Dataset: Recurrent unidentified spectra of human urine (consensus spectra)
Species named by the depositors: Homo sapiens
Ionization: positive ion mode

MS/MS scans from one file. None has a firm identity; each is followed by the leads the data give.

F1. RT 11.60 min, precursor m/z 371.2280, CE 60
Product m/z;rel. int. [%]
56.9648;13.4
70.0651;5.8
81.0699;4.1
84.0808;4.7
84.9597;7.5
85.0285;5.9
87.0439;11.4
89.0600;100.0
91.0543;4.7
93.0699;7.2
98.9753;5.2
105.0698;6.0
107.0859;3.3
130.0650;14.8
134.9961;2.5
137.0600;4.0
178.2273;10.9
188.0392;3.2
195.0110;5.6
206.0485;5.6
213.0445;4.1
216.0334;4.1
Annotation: [M+H]+ of C16H34O9; probably Octaethylene glycol, OCCOCCOCCOCCOCCOCCOCCOCCO or a near isomer. A better scan would help confirm this. Confidence 0.70.
Assigned peaks: 137.0600 C8H9O2+ | 105.0698 C8H9+ | 93.0699 C7H9+ | 91.0543 C7H7+ | 89.0600 C4H9O2+ | 87.0439 C4H7O2+ | 85.0285 C4H5O2+ | 81.0699 C6H9+
Structure candidates for C16H34O9 [M+H]+, most likely first: Octaethylene glycol, OCCOCCOCCOCCOCCOCCOCCOCCO (0.31) | not listed (0.69)

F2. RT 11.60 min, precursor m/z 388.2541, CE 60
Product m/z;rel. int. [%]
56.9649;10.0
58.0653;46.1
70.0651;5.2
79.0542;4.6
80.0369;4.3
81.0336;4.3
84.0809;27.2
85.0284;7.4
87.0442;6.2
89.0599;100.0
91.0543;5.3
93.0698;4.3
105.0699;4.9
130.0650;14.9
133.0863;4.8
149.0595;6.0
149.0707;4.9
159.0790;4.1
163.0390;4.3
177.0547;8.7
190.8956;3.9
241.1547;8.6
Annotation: Tentative composition C16H38NO9+. Confidence 0.57.
Assigned peaks: 177.0547 C10H9O3+ | 163.0390 C9H7O3+ | 149.0595 C9H9O2+ | 133.0863 C6H13O3+ | 105.0699 C8H9+ | 93.0698 C7H9+ | 91.0543 C7H7+ | 89.0599 C4H9O2+ | 87.0442 C4H7O2+ | 85.0284 C4H5O2+ | 81.0336 C5H5O+ | 79.0542 C6H7+

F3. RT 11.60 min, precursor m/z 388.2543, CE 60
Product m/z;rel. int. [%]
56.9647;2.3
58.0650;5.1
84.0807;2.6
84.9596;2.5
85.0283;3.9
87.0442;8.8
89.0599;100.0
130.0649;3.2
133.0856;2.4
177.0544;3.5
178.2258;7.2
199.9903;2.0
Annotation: [M+NH4]+ of C16H34O9, probably Octaethylene glycol, OCCOCCOCCOCCOCCOCCOCCOCCO. Confidence 0.83.
Assigned peaks: 89.0599 C4H9O2+ (*CCOCCO) | 87.0442 C4H7O2+
Structure candidates for C16H34O9 [M+NH4]+, most likely first: Octaethylene glycol, OCCOCCOCCOCCOCCOCCOCCOCCO (0.83) | not listed (0.17)

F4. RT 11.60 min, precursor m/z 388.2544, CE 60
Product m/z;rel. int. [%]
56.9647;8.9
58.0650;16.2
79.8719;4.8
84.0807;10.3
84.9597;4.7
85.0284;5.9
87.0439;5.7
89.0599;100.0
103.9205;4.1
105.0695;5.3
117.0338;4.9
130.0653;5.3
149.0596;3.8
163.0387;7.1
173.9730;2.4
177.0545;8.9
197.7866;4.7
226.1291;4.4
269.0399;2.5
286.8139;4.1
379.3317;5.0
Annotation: [M+NH4]+ of C16H34O9, probably Octaethylene glycol, OCCOCCOCCOCCOCCOCCOCCOCCO. Confidence 0.83.
Assigned peaks: 226.1291 C8H20NO6+ | 177.0545 C10H9O3+ | 163.0387 C9H7O3+ | 117.0338 C8H5O+ | 105.0695 C8H9+ | 89.0599 C4H9O2+ (*CCOCCO) | 87.0439 C4H7O2+ | 85.0284 C4H5O2+
Structure candidates for C16H34O9 [M+NH4]+, most likely first: Octaethylene glycol, OCCOCCOCCOCCOCCOCCOCCOCCO (0.83) | not listed (0.17)

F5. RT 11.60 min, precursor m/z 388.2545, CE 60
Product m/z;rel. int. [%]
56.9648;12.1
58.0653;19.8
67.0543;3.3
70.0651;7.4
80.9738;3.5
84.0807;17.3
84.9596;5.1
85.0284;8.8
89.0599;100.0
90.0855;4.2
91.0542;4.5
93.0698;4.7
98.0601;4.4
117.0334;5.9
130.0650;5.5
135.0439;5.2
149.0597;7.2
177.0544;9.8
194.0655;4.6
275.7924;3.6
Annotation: [M+NH4]+ of C16H34O9, probably Octaethylene glycol, OCCOCCOCCOCCOCCOCCOCCOCCO. Confidence 0.77.
Assigned peaks: 194.0655 C6H12NO6+ | 177.0544 C10H9O3+ | 149.0597 C9H9O2+ | 135.0439 C8H7O2+ | 117.0334 C8H5O+ | 93.0698 C7H9+ | 91.0542 C7H7+ | 89.0599 C4H9O2+ (*CCOCCO) | 85.0284 C4H5O2+
Structure candidates for C16H34O9 [M+NH4]+, most likely first: Octaethylene glycol, OCCOCCOCCOCCOCCOCCOCCOCCO (0.77) | not listed (0.23)

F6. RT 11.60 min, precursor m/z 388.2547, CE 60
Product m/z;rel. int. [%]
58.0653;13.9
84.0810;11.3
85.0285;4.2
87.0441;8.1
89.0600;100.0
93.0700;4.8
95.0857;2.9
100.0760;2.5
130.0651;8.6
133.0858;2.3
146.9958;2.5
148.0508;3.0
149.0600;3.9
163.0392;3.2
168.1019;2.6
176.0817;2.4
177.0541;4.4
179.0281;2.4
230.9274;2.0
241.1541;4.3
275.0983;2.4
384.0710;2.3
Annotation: [M+NH4]+ of C16H34O9, probably Octaethylene glycol, OCCOCCOCCOCCOCCOCCOCCOCCO. Confidence 0.84.
Assigned peaks: 177.0541 C10H9O3+ | 93.0700 C7H9+ | 89.0600 C4H9O2+ (*CCOCCO) | 87.0441 C4H7O2+ | 85.0285 C4H5O2+
Structure candidates for C16H34O9 [M+NH4]+, most likely first: Octaethylene glycol, OCCOCCOCCOCCOCCOCCOCCOCCO (0.84) | not listed (0.16)

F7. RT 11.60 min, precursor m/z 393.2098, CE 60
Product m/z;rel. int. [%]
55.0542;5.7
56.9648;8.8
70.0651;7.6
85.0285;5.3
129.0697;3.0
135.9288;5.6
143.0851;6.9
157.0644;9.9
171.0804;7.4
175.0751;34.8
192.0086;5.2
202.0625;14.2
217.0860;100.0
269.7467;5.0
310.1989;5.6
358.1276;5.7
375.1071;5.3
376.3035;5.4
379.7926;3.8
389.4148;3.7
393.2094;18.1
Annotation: Composition C16H34NaO9+; not identified further. Another ion of the same compound would help confirm this. Much of the strong signal is not assigned to this ion.

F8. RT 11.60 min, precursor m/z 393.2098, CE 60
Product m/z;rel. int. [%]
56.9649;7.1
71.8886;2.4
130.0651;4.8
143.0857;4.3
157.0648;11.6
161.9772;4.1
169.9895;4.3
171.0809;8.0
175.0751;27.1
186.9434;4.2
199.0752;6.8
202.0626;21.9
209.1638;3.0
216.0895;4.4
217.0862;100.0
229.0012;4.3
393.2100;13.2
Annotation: Tentative composition C16H34NaO9+. Another ion of the same compound would help confirm this. Much of the strong signal is not assigned to this ion.

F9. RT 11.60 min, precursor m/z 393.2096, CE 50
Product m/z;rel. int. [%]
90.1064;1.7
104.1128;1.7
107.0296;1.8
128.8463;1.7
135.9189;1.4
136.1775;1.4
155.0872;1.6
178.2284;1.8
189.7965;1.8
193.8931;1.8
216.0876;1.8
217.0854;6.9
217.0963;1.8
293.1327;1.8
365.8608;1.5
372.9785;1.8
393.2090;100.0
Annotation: Tentative composition C16H34NaO9+. Another ion of the same compound would help confirm this.

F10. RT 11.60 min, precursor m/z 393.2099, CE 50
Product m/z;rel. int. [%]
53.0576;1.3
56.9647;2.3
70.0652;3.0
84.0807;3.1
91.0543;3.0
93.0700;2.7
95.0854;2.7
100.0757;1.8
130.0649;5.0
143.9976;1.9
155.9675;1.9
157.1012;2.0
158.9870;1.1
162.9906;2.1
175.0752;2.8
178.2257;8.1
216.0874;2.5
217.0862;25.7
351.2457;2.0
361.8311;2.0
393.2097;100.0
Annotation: Fragments with one fitting formula: 157.1012 C12H13+, 130.0649 C9H8N+, 100.0757 C5H10NO+, 95.0854 C7H11+, 93.0700 C7H9+, 91.0543 C7H7+, 84.0807 C5H10N+, 70.0652 C4H8N+. Commonly read as 130.0649 (indole methylene), though other structures fit.

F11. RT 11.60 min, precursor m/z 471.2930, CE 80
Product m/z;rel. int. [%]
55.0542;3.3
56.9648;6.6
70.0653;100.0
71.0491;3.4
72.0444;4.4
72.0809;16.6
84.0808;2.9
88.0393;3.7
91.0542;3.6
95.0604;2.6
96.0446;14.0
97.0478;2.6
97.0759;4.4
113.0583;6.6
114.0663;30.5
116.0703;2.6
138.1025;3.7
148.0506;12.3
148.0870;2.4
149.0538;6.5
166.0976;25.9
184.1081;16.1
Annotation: Tentative composition C21H39N6O6+. This spectrum alone may not be enough to confirm it. Confidence 0.62.
Assigned peaks: 184.1081 C8H14N3O2+ | 166.0976 C8H12N3O+ | 148.0506 C7H6N3O+ | 114.0663 C4H8N3O+ | 97.0759 C5H9N2+ | 96.0446 C5H6NO+ | 72.0809 C4H10N+ | 72.0444 C3H6NO+ | 70.0653 C4H8N+
Structure candidates for C21H38N6O6 [M+H]+, most likely first: CC(NC(=O)C(N)C(C)C)C(=O)NCC(=O)N1CCCC1C(=O)NC(CCCCN)C(=O)O (in silico) (0.11) | not listed (0.89)

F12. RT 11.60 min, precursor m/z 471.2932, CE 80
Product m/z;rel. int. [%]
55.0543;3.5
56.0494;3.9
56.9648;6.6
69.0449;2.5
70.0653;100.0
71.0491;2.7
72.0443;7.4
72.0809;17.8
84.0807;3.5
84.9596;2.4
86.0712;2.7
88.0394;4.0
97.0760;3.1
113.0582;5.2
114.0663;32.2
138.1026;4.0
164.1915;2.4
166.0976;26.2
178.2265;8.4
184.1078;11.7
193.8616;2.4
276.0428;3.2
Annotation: Tentative formulas, best first: C21H39N6O6+ (score 0.17, explains 85%). Fragments with one fitting formula: 166.0976 C8H12N3O+, 114.0663 C4H8N3O+, 72.0809 C4H10N+, 72.0443 C3H6NO+, 70.0653 C4H8N+. Commonly read as 70.0653 (proline immonium), though other structures fit.

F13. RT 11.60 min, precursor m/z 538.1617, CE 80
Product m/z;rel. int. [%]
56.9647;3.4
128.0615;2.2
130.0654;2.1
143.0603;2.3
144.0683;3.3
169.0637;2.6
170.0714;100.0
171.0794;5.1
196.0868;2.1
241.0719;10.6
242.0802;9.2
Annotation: Tentative composition C22H28N5O9S+. A better scan would help confirm this. Confidence 0.75.

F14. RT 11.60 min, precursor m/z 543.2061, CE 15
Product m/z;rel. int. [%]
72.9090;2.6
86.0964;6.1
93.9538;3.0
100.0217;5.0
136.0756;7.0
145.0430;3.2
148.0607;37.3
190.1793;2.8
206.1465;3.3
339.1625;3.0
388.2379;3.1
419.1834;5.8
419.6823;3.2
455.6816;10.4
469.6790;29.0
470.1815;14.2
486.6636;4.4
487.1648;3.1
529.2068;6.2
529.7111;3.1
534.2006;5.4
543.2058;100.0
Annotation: Fragments with one fitting formula: 148.0607 C5H10NO4+, 136.0756 C8H10NO+, 86.0964 C5H12N+. Commonly read as 136.0756 (tyrosine immonium), 86.0964 (leucine or isoleucine immonium), though other structures fit.

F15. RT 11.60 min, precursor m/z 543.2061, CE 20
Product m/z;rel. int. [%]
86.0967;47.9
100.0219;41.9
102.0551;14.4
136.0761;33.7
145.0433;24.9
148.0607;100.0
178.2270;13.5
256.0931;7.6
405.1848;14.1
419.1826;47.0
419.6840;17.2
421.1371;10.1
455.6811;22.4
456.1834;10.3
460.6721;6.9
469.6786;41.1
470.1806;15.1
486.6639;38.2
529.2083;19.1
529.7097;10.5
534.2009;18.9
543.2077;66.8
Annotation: Fragments with one fitting formula: 148.0607 C5H10NO4+, 136.0761 C8H10NO+, 102.0551 C4H8NO2+, 86.0967 C5H12N+. Commonly read as 136.0761 (tyrosine immonium), 86.0967 (leucine or isoleucine immonium), though other structures fit.

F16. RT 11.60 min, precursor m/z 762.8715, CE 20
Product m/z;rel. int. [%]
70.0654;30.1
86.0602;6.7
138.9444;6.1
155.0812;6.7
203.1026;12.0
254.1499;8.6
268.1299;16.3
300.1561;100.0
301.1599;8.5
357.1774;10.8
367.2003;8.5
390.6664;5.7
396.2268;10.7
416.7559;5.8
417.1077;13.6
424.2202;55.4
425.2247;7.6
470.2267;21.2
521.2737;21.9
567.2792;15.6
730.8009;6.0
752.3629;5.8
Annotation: Fragments with one fitting formula: 86.0602 C4H8NO+, 70.0654 C4H8N+. Commonly read as 70.0654 (proline immonium), though other structures fit.

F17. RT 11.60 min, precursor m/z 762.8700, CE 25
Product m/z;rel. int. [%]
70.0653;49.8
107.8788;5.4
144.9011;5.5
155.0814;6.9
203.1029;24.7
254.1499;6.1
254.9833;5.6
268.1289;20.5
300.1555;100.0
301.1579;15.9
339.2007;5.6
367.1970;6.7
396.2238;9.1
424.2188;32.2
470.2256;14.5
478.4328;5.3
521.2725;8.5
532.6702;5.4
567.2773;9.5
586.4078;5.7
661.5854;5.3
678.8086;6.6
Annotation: Fragments with one fitting formula: 155.0814 C7H11N2O2+, 70.0653 C4H8N+. Commonly read as 70.0653 (proline immonium), though other structures fit.

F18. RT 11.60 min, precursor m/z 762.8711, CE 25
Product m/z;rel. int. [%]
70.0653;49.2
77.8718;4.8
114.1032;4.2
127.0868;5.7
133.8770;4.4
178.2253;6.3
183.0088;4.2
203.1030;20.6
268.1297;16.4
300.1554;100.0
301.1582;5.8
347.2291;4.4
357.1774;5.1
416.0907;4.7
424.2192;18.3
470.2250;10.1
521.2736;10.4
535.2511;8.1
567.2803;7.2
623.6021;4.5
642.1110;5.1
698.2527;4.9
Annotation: Fragments with one fitting formula: 127.0868 C6H11N2O+, 70.0653 C4H8N+. Commonly read as 70.0653 (proline immonium), though other structures fit.

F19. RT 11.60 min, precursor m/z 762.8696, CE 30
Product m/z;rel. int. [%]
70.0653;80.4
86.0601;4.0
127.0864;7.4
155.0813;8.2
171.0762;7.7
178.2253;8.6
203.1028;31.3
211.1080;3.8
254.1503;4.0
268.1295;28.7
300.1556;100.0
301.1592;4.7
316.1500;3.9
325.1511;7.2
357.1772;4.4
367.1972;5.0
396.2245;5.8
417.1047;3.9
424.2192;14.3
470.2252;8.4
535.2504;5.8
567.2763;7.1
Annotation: Fragments with one fitting formula: 171.0762 C7H11N2O3+, 155.0813 C7H11N2O2+, 127.0864 C6H11N2O+, 70.0653 C4H8N+. Commonly read as 70.0653 (proline immonium), though other structures fit.

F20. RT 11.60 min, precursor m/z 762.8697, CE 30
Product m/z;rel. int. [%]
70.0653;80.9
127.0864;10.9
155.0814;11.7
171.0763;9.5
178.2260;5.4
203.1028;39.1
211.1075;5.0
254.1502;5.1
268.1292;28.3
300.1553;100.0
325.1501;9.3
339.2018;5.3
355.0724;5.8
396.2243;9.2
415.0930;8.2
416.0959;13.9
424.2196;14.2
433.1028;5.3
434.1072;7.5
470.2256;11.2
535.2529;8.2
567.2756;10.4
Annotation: Fragments with one fitting formula: 171.0763 C7H11N2O3+, 155.0814 C7H11N2O2+, 127.0864 C6H11N2O+, 70.0653 C4H8N+. Commonly read as 70.0653 (proline immonium), though other structures fit.

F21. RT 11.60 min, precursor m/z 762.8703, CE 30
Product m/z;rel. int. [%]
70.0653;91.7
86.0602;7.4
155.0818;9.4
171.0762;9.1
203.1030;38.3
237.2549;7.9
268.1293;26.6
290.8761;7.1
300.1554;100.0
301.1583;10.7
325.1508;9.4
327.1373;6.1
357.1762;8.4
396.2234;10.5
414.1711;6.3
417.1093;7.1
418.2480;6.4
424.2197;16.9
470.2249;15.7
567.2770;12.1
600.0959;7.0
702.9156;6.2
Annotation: Fragments with one fitting formula: 171.0762 C7H11N2O3+, 155.0818 C7H11N2O2+, 86.0602 C4H8NO+, 70.0653 C4H8N+. Commonly read as 70.0653 (proline immonium), though other structures fit.

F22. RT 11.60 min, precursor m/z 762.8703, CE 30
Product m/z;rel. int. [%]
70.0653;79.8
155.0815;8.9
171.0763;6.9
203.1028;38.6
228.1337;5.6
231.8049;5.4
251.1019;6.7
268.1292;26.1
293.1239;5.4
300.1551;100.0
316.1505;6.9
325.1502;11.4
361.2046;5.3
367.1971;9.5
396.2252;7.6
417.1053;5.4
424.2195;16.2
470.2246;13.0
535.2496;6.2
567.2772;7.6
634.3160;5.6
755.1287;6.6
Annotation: Fragments with one fitting formula: 171.0763 C7H11N2O3+, 155.0815 C7H11N2O2+, 70.0653 C4H8N+. Commonly read as 70.0653 (proline immonium), though other structures fit.
